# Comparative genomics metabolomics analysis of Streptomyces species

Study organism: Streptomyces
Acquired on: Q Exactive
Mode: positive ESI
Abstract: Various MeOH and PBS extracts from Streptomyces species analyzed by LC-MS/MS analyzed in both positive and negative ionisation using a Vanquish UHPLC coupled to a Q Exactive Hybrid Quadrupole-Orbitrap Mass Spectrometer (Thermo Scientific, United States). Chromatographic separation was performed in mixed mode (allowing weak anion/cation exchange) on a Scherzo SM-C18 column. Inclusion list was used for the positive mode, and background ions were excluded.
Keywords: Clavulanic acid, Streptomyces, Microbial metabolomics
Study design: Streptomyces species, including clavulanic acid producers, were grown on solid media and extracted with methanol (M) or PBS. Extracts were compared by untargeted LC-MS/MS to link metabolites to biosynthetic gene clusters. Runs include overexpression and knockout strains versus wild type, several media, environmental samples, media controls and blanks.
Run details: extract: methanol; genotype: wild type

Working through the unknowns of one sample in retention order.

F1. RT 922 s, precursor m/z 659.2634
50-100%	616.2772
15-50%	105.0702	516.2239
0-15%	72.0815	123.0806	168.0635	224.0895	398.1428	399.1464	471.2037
Small ions: 123.0806 C8H11O+, 105.0702 C8H9+, 72.0815 C4H10N+.

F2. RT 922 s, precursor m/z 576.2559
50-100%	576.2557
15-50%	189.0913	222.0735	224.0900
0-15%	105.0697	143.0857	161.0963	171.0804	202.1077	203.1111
Small ions: 143.0857 C11H11+, 105.0697 C8H9+. Candidate ion formulas, none certain: C28H38N3O10+ (score 0.16, explains 95%).

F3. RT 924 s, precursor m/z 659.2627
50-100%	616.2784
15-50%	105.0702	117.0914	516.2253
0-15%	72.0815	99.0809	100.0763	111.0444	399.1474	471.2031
Small ions: 117.0914 C6H13O2+, 111.0444 C6H7O2+, 105.0702 C8H9+, 100.0763 C5H10NO+, 99.0809 C6H11O+, 72.0815 C4H10N+.

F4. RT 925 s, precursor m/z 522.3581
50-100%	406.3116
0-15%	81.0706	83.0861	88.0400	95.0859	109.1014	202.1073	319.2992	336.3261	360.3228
Candidate ion formulas, none certain: C33H48NO4+ (score 0.87, explains 90%). Assuming C33H48NO4+: fragments: 406.3116 C28H40NO+, 336.3261 C22H42NO+, 319.2992 C22H39O+, 202.1073 C9H16NO4+, 109.1014 C8H13+, 95.0859 C7H11+, 88.0400 C3H6NO2+, 83.0861 C6H11+, 81.0706 C6H9+.

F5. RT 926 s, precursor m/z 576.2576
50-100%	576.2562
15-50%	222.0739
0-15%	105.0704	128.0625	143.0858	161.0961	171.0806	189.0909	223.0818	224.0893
Small ions: 143.0858 C11H11+, 105.0704 C8H9+. Candidate ion formulas, none certain: C31H39NNaO8+ (score 0.21, explains 100%).

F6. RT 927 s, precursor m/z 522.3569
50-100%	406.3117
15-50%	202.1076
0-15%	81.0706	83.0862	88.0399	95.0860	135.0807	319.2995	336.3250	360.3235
Small ions: 135.0807 C9H11O+, 95.0860 C7H11+, 88.0399 C3H6NO2+, 83.0862 C6H11+, 81.0706 C6H9+. Candidate ion formulas, none certain: C33H48NO4+ (score 0.28, explains 85%).

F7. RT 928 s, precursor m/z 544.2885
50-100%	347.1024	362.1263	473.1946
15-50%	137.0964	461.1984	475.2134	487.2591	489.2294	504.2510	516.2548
Small ions: 137.0964 C9H13O+.

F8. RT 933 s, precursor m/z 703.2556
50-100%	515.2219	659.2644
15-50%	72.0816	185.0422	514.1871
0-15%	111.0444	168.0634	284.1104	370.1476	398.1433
Small ions: 111.0444 C6H7O2+.

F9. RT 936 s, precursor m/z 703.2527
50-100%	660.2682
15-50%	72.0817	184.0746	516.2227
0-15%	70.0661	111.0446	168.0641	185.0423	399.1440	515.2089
Small ions: 111.0446 C6H7O2+.

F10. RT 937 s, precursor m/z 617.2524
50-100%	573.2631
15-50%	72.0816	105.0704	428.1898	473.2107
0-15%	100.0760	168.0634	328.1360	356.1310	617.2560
Precursor loses CO2 to 573.2631. Small ions: 105.0704 C8H9+, 100.0760 C5H10NO+.
